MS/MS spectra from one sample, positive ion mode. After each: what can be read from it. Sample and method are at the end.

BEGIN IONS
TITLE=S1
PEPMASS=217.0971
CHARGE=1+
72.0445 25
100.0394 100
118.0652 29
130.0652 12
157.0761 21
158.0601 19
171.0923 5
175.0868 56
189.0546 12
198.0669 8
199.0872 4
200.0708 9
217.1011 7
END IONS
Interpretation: [M+H]+ of C12H12N2O2; best candidate, uncertain: N-Acetyl-beta-oxotryptamine, CC(=O)NCC(=O)c1c[nH]c2ccccc12. Eluted at 180 s.
Possible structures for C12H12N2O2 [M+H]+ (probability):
  N-Acetyl-beta-oxotryptamine, CC(=O)NCC(=O)c1c[nH]c2ccccc12 70%
  N-[(1S)-1-(1H-indol-3-yl)-2-oxoethyl]acetamide, CC(=O)NC(C=O)c1c[nH]c2ccccc12 4%
  none of these 26%
Peak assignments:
  72.0445 = C3H6NO+
  100.0394 = C4H6NO2+
  118.0652 = C8H8N+ loss of C4H5NO2
  130.0652 = C9H8N+ loss of C3H5NO2
  157.0761 = C10H9N2+ loss of C2H4O2
  158.0601 = C10H8NO+ loss of C2H5NO
  171.0923 = C11H11N2+ loss of CH2O2
  175.0868 = C10H11N2O+ loss of C2H2O
  199.0872 = C12H11N2O+ loss of H2O
  200.0708 = C12H10NO2+ loss of NH3

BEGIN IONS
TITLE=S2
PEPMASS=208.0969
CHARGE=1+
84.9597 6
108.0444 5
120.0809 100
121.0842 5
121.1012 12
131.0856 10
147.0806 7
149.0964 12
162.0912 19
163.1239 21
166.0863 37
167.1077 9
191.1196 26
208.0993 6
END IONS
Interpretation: [M+H]+ of C11H13NO3; probably N-acetylphenylalanine, CC(=O)NC(Cc1ccccc1)C(=O)O or a near isomer. Eluted at 180 s.
Possible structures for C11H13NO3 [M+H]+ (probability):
  N-acetylphenylalanine, CC(=O)NC(Cc1ccccc1)C(=O)O 24%
  none of these 76%
Peak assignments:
  108.0444 = C6H6NO+
  120.0809 = C8H10N+ loss of C3H4O3
  131.0856 = C10H11+ loss of CH3NO3
  147.0806 = C10H11O+ loss of CH3NO2
  149.0964 = C10H13O+ loss of CHNO2
  162.0912 = C10H12NO+ loss of CH2O2
  166.0863 = C9H12NO2+ loss of C2H2O
  208.0993 = C11H14NO3+ precursor

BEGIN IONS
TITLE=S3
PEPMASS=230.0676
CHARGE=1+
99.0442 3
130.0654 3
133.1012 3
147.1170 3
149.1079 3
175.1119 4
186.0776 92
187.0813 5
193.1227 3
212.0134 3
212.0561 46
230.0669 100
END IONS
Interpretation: Tentative composition C10H8N5O2+. Eluted at 181 s.
Possible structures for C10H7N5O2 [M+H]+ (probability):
  Fusatinic acid, O=C(O)c1ccn(-c2ncnc3nc[nH]c23)c1 38%
  none of these 62%
Peak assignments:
  186.0776 = C9H8N5+ loss of CO2
  212.0561 = C10H6N5O+ loss of H2O
  230.0669 = C10H8N5O2+ precursor

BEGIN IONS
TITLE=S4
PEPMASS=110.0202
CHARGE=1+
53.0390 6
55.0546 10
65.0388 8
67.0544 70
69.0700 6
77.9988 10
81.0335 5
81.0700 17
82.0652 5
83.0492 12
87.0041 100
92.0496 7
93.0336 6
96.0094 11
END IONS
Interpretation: By mass alone: 65.0388 C5H5+. No confident formula. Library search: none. Eluted at 181 s.

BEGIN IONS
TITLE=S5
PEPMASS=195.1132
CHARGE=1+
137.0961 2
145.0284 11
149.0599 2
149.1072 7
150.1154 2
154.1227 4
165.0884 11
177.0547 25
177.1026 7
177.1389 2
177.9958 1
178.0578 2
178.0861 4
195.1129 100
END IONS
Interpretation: Ion formula C10H15N2O2+; adduct and structure open. A better scan would help confirm this. Eluted at 182 s.

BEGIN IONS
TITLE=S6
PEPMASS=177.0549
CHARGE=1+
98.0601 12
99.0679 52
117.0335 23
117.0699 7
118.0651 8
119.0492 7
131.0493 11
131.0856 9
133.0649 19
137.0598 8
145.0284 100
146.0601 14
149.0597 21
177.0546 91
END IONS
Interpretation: C10H9O3+; most likely C10H8O3 as [M+H]+. No structure assigned. Eluted at 182 s.
Peak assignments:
  117.0335 = C8H5O+ loss of C2H4O2
  119.0492 = C8H7O+ loss of C2H2O2
  131.0493 = C9H7O+ loss of CH2O2
  133.0649 = C9H9O+ loss of CO2
  145.0284 = C9H5O2+ loss of CH4O
  149.0597 = C9H9O2+ loss of CO
  177.0546 = C10H9O3+ precursor

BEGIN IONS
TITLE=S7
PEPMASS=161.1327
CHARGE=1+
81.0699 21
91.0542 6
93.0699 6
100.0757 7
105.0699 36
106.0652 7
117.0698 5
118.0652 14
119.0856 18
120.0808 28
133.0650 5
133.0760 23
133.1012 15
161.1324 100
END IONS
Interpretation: The ion at 81.0699 would be the monomer if this is a proton-bound dimer. Mass differences fit C3H6 to 119.0856, C4H8 to 105.0699, C5H8 to 93.0699. By mass alone: 119.0856 C9H11+, 117.0698 C9H9+, 105.0699 C8H9+, 93.0699 C7H9+, 91.0542 C7H7+, 81.0699 C6H9+. Commonly read as 91.0542 (benzyl or tropylium), though other structures fit. No confident formula. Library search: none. Eluted at 183 s.

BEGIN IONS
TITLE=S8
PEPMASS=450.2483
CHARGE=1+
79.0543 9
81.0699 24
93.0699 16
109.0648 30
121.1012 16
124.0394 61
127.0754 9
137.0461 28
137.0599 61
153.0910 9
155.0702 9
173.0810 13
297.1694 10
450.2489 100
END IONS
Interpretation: Tentative composition C24H36NO7+. Eluted at 183 s.
Peak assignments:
  79.0543 = C6H7+
  81.0699 = C6H9+
  93.0699 = C7H9+
  109.0648 = C7H9O+
  124.0394 = C6H6NO2+
  127.0754 = C7H11O2+
  137.0599 = C8H9O2+
  153.0910 = C9H13O2+
  155.0702 = C8H11O3+
  173.0810 = C8H13O4+
  297.1694 = C16H25O5+
  450.2489 = C24H36NO7+ precursor

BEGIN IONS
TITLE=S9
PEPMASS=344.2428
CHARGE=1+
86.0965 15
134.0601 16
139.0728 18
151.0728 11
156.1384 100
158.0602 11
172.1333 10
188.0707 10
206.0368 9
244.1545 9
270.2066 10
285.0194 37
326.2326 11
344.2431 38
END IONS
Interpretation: Tentative composition C18H34NO5+. A better scan would help confirm this. Eluted at 183 s.
Peak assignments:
  86.0965 = C5H12N+
  134.0601 = C8H8NO+
  156.1384 = C9H18NO+
  158.0602 = C10H8NO+
  172.1333 = C9H18NO2+
  244.1545 = C12H22NO4+
  270.2066 = C15H28NO3+ loss of C3H6O2
  326.2326 = C18H32NO4+ loss of H2O
  344.2431 = C18H34NO5+ precursor

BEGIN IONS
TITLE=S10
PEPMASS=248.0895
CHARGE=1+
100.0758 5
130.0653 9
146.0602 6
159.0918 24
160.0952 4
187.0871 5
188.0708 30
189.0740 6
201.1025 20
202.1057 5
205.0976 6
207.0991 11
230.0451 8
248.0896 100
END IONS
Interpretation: Tentative composition C11H15NNaO4+. A better scan would help confirm this. Eluted at 185 s.

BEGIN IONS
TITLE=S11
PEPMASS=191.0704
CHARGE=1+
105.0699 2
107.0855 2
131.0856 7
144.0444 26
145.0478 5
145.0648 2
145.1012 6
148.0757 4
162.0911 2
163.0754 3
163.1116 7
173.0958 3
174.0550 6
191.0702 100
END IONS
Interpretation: Tentative composition C11H11O3+. A better scan would help confirm this. Eluted at 186 s.

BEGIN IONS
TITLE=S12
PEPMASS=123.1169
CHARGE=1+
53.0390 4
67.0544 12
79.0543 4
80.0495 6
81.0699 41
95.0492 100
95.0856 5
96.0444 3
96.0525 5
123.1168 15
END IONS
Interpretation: Ion formula C9H15+; adduct and structure open. Eluted at 186 s.

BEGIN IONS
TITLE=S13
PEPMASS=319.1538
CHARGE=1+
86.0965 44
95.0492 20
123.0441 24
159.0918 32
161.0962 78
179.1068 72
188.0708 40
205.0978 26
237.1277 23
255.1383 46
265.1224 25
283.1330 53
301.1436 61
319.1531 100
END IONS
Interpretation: Mass differences fit H2O to 301.1436, 2 H2O to 283.1330, 3 H2O to 265.1224, CH2O2 + H2O to 255.1383. By mass alone: 159.0918 C10H11N2+, 123.0441 C7H7O2+, 95.0492 C6H7O+, 86.0965 C5H12N+. Commonly read as 159.0918 (tryptophan immonium), 86.0965 (leucine or isoleucine immonium), though other structures fit. No confident formula. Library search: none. Eluted at 187 s.

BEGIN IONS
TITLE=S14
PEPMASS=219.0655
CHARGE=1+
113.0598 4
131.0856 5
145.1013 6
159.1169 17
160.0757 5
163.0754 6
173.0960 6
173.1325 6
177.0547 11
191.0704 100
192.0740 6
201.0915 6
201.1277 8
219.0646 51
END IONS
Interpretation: Tentative composition C12H11O4+. Eluted at 187 s.
Peak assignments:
  131.0856 = C10H11+ loss of C2O4
  163.0754 = C10H11O2+ loss of C2O2
  177.0547 = C10H9O3+ loss of C2H2O
  191.0704 = C11H11O3+ loss of CO
  219.0646 = C12H11O4+ precursor

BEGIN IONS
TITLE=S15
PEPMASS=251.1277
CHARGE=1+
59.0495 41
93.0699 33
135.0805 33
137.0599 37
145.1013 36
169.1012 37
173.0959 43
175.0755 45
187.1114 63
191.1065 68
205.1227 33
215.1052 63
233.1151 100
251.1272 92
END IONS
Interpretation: C14H19O4+; most likely C14H18O4 as [M+H]+. No structure assigned. Eluted at 187 s.
Peak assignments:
  59.0495 = C3H7O+
  93.0699 = C7H9+
  135.0805 = C9H11O+
  137.0599 = C8H9O2+
  145.1013 = C11H13+
  169.1012 = C13H13+ loss of CH6O4
  173.0959 = C12H13O+ loss of C2H6O3
  175.0755 = C11H11O2+ loss of C3H8O2
  187.1114 = C13H15O+ loss of CH2O2 + H2O
  191.1065 = C12H15O2+ loss of C2H4O2
  205.1227 = C13H17O2+ loss of CH2O2
  251.1272 = C14H19O4+ precursor

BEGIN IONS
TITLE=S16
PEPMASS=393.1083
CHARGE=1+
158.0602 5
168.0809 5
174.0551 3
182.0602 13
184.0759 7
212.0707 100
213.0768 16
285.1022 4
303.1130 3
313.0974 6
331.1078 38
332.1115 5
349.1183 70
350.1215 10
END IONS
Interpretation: Tentative composition C21H17N2O6+. Eluted at 188 s.
Peak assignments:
  158.0602 = C10H8NO+
  168.0809 = C12H10N+
  182.0602 = C12H8NO+
  184.0759 = C12H10NO+
  212.0707 = C13H10NO2+
  285.1022 = C19H13N2O+
  313.0974 = C20H13N2O2+ loss of CH4O4
  331.1078 = C20H15N2O3+ loss of CH2O3
  349.1183 = C20H17N2O4+ loss of CO2

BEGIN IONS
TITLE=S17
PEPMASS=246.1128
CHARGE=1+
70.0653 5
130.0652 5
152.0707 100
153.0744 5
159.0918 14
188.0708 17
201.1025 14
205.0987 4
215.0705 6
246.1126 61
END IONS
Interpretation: Tentative composition C14H16NO3+. A better scan would help confirm this. Eluted at 188 s.
Peak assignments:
  70.0653 = C4H8N+
  130.0652 = C9H8N+
  152.0707 = C8H10NO2+ loss of C6H6O
  188.0708 = C11H10NO2+ loss of C3H6O
  215.0705 = C13H11O3+ loss of CH5N
  246.1126 = C14H16NO3+ precursor

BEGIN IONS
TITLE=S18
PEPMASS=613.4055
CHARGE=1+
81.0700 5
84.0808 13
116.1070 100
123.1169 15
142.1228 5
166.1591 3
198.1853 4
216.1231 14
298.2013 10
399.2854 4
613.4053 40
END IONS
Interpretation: C32H57N2O9+; most likely C32H56N2O9 as [M+H]+. No structure assigned. Eluted at 189 s.
Peak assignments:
  81.0700 = C6H9+
  84.0808 = C5H10N+
  116.1070 = C6H14NO+
  123.1169 = C9H15+
  142.1228 = C8H16NO+
  216.1231 = C10H18NO4+
  298.2013 = C16H28NO4+
  613.4053 = C32H57N2O9+ precursor

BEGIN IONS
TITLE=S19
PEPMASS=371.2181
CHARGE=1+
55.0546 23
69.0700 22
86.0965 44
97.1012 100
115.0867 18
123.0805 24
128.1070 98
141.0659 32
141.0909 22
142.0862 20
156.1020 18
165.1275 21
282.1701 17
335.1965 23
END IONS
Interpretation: Mass differences fit 2 H2O to 335.1965. Ranked ion formulas (unconfirmed): C18H31N2O6+ (97% of fragment height). The first would be C18H30N2O6 as [M+H]+. Under C18H31N2O6+: fragment formulas: 335.1965 C18H27N2O4+, 282.1701 C15H24NO4+, 165.1275 C11H17O+, 156.1020 C8H14NO2+, 142.0862 C7H12NO2+, 141.0909 C8H13O2+, 141.0659 C6H9N2O2+, 128.1070 C7H14NO+, 123.0805 C8H11O+, 115.0867 C5H11N2O+, 97.1012 C7H13+, 86.0965 C5H12N+, 69.0700 C5H9+, 55.0546 C4H7+. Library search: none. Eluted at 189 s.

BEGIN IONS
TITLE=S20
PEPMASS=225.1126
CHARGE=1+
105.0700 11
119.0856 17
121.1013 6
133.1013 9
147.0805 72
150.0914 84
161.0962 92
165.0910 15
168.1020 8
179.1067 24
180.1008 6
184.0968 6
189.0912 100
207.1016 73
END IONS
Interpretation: C12H17O4+; most likely C12H16O4 as [M+H]+. No structure assigned. Eluted at 190 s.
Peak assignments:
  105.0700 = C8H9+
  119.0856 = C9H11+
  147.0805 = C10H11O+ loss of C2H6O3
  161.0962 = C11H13O+ loss of CH2O2 + H2O
  165.0910 = C10H13O2+ loss of C2H4O2
  179.1067 = C11H15O2+ loss of CH2O2
  189.0912 = C12H13O2+ loss of 2 H2O
  207.1016 = C12H15O3+ loss of H2O

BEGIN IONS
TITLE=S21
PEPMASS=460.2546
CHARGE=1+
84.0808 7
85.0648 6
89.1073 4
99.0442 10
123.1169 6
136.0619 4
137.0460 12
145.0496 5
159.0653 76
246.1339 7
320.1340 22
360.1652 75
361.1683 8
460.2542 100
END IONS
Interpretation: C22H38NO9+; most likely C22H37NO9 as [M+H]+. No structure assigned. Eluted at 190 s.
Possible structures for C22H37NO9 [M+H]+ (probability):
  COC(=O)CCC(=O)OCCOC(=O)CCC(=O)OCCN1C(C)(C)CC(O)CC1(C)C (in silico) 18%
  none of these 82%
Peak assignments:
  84.0808 = C5H10N+
  85.0648 = C5H9O+
  99.0442 = C5H7O2+
  123.1169 = C9H15+
  145.0496 = C6H9O4+
  159.0653 = C7H11O4+
  246.1339 = C11H20NO5+
  320.1340 = C13H22NO8+
  360.1652 = C16H26NO8+
  460.2542 = C22H38NO9+ precursor

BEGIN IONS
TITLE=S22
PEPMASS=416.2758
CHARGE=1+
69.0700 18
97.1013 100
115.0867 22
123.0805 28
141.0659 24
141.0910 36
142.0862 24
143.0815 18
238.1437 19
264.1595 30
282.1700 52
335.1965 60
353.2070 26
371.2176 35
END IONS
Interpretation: Mass differences fit C2H7N to 371.2176. Ranked ion formulas (unconfirmed): C20H38N3O6+ (95% of fragment height). The first would be C20H37N3O6 as [M+H]+. Under C20H38N3O6+: peaks explained: 371.2176 C18H31N2O6+, 353.2070 C18H29N2O5+, 335.1965 C18H27N2O4+, 282.1700 C15H24NO4+, 238.1437 C13H20NO3+, 143.0815 C6H11N2O2+, 142.0862 C7H12NO2+, 141.0910 C8H13O2+, 141.0659 C6H9N2O2+, 123.0805 C8H11O+, 115.0867 C5H11N2O+, 97.1013 C7H13+, 69.0700 C5H9+. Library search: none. Eluted at 191 s.

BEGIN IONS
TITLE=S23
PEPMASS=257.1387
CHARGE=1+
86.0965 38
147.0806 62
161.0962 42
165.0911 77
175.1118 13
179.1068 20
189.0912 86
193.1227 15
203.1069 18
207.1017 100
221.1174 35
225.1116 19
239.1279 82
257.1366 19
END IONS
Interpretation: Mass differences fit H2O to 239.1279, CH4O to 225.1116, 2 H2O to 221.1174, 3 H2O to 203.1069. By mass alone: 86.0965 C5H12N+. Commonly read as 86.0965 (leucine or isoleucine immonium), though other structures fit. No confident formula. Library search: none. Eluted at 192 s.

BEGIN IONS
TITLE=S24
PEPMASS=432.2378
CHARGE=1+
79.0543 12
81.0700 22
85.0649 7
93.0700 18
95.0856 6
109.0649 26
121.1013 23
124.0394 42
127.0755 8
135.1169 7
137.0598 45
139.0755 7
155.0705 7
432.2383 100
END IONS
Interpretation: Tentative composition C24H34NO6+. Another ion of the same compound would help confirm this. Eluted at 192 s.
Peak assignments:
  79.0543 = C6H7+
  81.0700 = C6H9+
  85.0649 = C5H9O+
  93.0700 = C7H9+
  95.0856 = C7H11+
  109.0649 = C7H9O+
  124.0394 = C6H6NO2+
  127.0755 = C7H11O2+
  135.1169 = C10H15+
  137.0598 = C8H9O2+
  139.0755 = C8H11O2+
  155.0705 = C8H11O3+
  432.2383 = C24H34NO6+ precursor

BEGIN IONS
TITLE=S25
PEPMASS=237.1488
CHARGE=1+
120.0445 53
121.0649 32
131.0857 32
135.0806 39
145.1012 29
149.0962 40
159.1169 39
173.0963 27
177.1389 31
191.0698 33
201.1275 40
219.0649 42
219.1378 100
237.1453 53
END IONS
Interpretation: Mass differences fit H2O to 219.1378, 2 H2O to 201.1275. By mass alone: 159.1169 C12H15+, 149.0962 C10H13O+, 145.1012 C11H13+, 135.0806 C9H11O+, 131.0857 C10H11+, 121.0649 C8H9O+. No confident formula. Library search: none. Eluted at 192 s.

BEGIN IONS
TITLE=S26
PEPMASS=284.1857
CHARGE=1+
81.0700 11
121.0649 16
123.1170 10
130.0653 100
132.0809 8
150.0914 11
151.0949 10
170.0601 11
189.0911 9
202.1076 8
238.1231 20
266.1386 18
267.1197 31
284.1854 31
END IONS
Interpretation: Tentative composition C15H26NO4+. Eluted at 193 s.
Peak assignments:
  81.0700 = C6H9+
  121.0649 = C8H9O+
  123.1170 = C9H15+
  130.0653 = C9H8N+
  132.0809 = C9H10N+
  150.0914 = C9H12NO+
  189.0911 = C12H13O2+ loss of C3H13NO2
  202.1076 = C9H16NO4+ loss of C6H10
  284.1854 = C15H26NO4+ precursor

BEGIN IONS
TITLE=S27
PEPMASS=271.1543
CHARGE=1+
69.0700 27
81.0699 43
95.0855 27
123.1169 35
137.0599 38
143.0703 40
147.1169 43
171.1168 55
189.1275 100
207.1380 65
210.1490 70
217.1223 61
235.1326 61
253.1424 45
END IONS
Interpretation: Mass differences fit 2 H2O to 235.1326, 3 H2O to 217.1223, CH2O2 + H2O to 207.1380. By mass alone: 147.1169 C11H15+, 143.0703 C7H11O3+, 137.0599 C8H9O2+, 123.1169 C9H15+, 95.0855 C7H11+, 81.0699 C6H9+, 69.0700 C5H9+. No confident formula. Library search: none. Eluted at 194 s.

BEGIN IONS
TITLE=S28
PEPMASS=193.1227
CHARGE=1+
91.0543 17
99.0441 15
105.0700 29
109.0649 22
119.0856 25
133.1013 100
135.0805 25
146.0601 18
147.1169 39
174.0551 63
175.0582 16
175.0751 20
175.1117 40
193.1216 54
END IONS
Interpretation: [M+H-H2O]+ of C12H18O3; probably Jasmonic acid, CCC=CCC1C(=O)CCC1CC(=O)O or a near isomer. Eluted at 195 s.
Possible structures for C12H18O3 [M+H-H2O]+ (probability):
  Jasmonic acid, CCC=CCC1C(=O)CCC1CC(=O)O 27%
  none of these 73%
Peak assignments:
  91.0543 = C7H7+
  99.0441 = C5H7O2+ loss of C7H10
  105.0700 = C8H9+ loss of C4H8O2
  109.0649 = C7H9O+ loss of C5H8O
  119.0856 = C9H11+ loss of C3H6O2
  135.0805 = C9H11O+ loss of C3H6O
  147.1169 = C11H15+ loss of CH2O2
  175.1117 = C12H15O+ loss of H2O
  193.1216 = C12H17O2+ precursor

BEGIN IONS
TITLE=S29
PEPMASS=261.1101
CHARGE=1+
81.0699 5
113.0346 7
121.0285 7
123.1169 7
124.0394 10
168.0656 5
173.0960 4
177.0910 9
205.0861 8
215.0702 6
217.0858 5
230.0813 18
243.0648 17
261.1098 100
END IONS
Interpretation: By mass alone: 168.0656 C8H10NO3+, 124.0394 C6H6NO2+, 123.1169 C9H15+, 113.0346 C4H5N2O2+, 81.0699 C6H9+. No confident formula. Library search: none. Eluted at 195 s.

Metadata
Sample origin: Alternaria
Mass spectrometer: Q Exactive
This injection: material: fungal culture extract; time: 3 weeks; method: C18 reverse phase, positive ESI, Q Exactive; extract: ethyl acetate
Dataset: Chemical and Genetic Fungal Diversity
Keywords: LCMS, ALTERNARIA
